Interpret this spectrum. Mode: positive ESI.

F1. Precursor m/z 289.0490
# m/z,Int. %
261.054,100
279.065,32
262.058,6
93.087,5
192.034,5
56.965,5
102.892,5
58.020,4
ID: Tentative composition C18H9O4+. This scan alone may not settle the call. (p = 0.71). Retention 0.9 min.
Peaks:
m/z 261.054 C17H9O3+ (loss of CO)

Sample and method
Organism: Homo sapiens
Mass spectrometer: Q Exactive
Sample: clinical group: healthy baseline; material: blood plasma; extract: methanol-water (4:1); time: Visit2; method: C18 positive mode Q Exactive; sampling clock time: 8:05
Project: ONR Primary - Human-Plasma
